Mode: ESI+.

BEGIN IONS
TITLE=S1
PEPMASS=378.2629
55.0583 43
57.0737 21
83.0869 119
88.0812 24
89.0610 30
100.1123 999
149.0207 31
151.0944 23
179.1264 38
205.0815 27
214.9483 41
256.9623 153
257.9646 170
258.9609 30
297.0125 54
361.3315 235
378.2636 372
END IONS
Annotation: Ion C22H36NO4+, likely [M+H]+ of C22H35NO4; structure open. Likely class: Benzene and substituted derivatives. This scan alone may not settle the call. (p = 0.79). It comes off at 3.4 min.
Candidates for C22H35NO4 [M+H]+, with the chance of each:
- CCCCCCCCOC(=O)c1ccccc1C(=O)OCCN(CC)CC: 0.14
- other: 0.86
Assigned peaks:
- m/z 378.2636 C22H36NO4+ precursor
- m/z 100.1123 C6H14N+

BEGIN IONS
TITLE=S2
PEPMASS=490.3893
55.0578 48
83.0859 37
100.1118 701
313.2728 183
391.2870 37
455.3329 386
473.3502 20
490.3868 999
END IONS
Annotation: Ion C30H52NO4+, likely [M+H]+ of C30H51NO4; structure open. Likely class: Steroids and steroid derivatives. (p = 0.74). It comes off at 3.4 min.
Assigned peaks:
- m/z 490.3868 C30H52NO4+ precursor
- m/z 313.2728 C19H37O3+ loss of C11H15NO
- m/z 100.1118 C6H14N+
- m/z 83.0859 C6H11+

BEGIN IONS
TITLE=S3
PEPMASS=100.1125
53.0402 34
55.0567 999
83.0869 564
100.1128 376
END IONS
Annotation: The ion is C6H14N+. Some main peaks are unassigned, so the spectrum may be mixed. It comes off at 3.5 min.

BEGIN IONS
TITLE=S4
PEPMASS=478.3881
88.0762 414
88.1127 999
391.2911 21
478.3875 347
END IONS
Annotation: Best ion formula, uncertain: C29H52NO4+. (p = 0.87). It comes off at 3.5 min.
Assigned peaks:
- m/z 478.3875 C29H52NO4+ precursor
- m/z 88.1127 C5H14N+
- m/z 88.0762 C4H10NO+

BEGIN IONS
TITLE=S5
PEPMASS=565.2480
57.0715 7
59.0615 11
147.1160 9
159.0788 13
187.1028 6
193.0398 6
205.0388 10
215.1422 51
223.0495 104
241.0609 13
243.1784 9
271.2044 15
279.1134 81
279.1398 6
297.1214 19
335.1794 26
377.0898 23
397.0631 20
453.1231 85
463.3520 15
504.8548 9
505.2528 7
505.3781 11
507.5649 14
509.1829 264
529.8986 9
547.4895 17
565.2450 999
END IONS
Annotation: Best ion formula, uncertain: C29H43O7P2+. (p = 0.58). It comes off at 3.5 min.
Assigned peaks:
- m/z 565.2450 C29H43O7P2+ precursor
- m/z 509.1829 C25H35O7P2+ loss of C4H8
- m/z 453.1231 C21H27O7P2+ loss of C8H16
- m/z 377.0898 C15H23O7P2+ loss of C14H20
- m/z 335.1794 C26H23+
- m/z 279.1134 C15H20O3P+
- m/z 271.2044 C19H27O+
- m/z 241.0609 C11H14O4P+
- m/z 223.0495 C4H17O6P2+
- m/z 215.1422 C15H19O+

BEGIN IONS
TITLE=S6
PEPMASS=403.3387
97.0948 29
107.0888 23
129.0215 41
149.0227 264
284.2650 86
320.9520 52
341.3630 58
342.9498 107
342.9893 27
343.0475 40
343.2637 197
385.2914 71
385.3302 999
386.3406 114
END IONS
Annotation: Ion C23H47O5+, likely [M+H]+ of C23H46O5; structure open. This scan alone may not settle the call. (p = 0.80). It comes off at 3.5 min.
Candidates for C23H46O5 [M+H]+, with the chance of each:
- [3-hydroxy-2,2-bis(hydroxymethyl)propyl] octadecanoate, CCCCCCCCCCCCCCCCCC(=O)OCC(CO)(CO)CO: 0.12
- CC(CCC(C(=O)OCC(CO)(CO)CO)C(C)CC(C)(C)C)CC(C)(C)C: 0.03
- other: 0.85
Assigned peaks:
- m/z 385.3302 C23H45O4+ loss of H2O

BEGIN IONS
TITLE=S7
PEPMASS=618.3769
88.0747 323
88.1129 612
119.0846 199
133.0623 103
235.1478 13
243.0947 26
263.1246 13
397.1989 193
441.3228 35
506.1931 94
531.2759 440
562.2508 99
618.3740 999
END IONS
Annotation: Fragments with one fitting formula: 119.0846 C9H11+, 88.0747 C4H10NO+. It comes off at 3.6 min.

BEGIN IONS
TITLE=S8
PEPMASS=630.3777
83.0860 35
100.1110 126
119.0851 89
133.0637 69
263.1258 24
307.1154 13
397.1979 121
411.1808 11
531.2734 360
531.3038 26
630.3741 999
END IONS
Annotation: Fragments with one fitting formula: 119.0851 C9H11+, 100.1110 C6H14N+, 83.0860 C6H11+. Ranked ion formulas (unconfirmed): C39H52NO6+ 0.42; C32H57NO9P+ 0.09. It comes off at 3.6 min.

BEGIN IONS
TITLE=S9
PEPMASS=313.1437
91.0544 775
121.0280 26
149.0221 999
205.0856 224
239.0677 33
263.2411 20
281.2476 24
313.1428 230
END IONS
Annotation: Likely Benzyl butyl phthalate, CCCCOC(=O)c1ccccc1C(=O)OCc1ccccc1 or a close isomer (C19H20O4, [M+H]+). Likely class: Benzene and substituted derivatives. (p = 0.90). It comes off at 3.6 min.
Candidates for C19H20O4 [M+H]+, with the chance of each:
- Benzyl butyl phthalate, CCCCOC(=O)c1ccccc1C(=O)OCc1ccccc1: 0.90
- other: 0.10
Assigned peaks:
- m/z 313.1428 C19H21O4+ precursor
- m/z 205.0856 C12H13O3+ loss of C7H8O
- m/z 149.0221 C8H5O3+ loss of C11H16O
- m/z 91.0544 C7H7+

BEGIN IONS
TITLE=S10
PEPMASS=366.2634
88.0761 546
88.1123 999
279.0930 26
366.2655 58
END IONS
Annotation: Best ion formula, uncertain: C21H36NO4+. (p = 0.85). It comes off at 3.6 min.
Assigned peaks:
- m/z 366.2655 C21H36NO4+ precursor
- m/z 88.1123 C5H14N+
- m/z 88.0761 C4H10NO+

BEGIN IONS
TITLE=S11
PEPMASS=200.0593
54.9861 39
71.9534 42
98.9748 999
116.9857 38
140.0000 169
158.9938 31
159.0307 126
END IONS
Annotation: Reads as calcium adduct ion (CaC7H14NO3+). (p = 0.58). It comes off at 3.6 min.

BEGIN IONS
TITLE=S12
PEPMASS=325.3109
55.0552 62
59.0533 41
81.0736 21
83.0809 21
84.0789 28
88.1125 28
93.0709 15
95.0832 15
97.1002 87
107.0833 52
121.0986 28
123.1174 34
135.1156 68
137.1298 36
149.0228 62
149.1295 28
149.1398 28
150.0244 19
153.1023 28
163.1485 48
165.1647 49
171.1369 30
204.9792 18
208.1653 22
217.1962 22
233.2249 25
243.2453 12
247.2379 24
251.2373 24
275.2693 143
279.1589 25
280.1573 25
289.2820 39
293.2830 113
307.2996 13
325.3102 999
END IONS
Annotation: Neutral losses: CH4O to 293.2830. Fragments with one fitting formula: 97.1002 C7H13+, 88.1125 C5H14N+. It comes off at 3.7 min.

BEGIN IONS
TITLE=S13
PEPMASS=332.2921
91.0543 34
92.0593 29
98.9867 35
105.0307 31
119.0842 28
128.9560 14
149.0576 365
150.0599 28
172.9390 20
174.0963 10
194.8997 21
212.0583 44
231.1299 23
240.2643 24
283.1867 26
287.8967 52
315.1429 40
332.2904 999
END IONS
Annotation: Best ion formula, uncertain: C20H39NNaO+. Another ion of the same compound would help confirm this. It comes off at 3.7 min.

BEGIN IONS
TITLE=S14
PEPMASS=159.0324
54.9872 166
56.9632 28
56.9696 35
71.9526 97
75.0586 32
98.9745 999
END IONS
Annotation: Likely inorganic or metal-containing ion. (p = 0.80). It comes off at 3.7 min.

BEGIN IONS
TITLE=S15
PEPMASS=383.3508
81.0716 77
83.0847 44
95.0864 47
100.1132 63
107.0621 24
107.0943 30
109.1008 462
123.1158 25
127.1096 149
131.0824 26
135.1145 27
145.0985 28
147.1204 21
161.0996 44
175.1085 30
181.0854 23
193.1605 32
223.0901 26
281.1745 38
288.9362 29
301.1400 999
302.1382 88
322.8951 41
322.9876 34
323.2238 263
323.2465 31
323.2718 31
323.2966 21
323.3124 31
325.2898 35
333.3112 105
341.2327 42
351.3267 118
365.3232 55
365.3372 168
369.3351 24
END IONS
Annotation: Best ion formula, uncertain: C24H47O3+. This scan alone may not settle the call. It comes off at 3.7 min.

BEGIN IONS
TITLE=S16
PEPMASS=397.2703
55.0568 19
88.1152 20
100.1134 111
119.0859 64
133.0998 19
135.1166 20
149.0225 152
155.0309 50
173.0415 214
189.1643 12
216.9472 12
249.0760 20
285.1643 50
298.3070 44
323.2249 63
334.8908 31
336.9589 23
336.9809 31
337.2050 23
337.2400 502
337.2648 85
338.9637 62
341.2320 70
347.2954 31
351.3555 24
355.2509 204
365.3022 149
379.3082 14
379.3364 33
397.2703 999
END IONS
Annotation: The ion is C21H42KO4+. Another ion of the same compound would help confirm this. It comes off at 3.7 min.

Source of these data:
Source: Ovis aries
Treatment: gestational BPA
Material: plasma
Dose: medium
Project: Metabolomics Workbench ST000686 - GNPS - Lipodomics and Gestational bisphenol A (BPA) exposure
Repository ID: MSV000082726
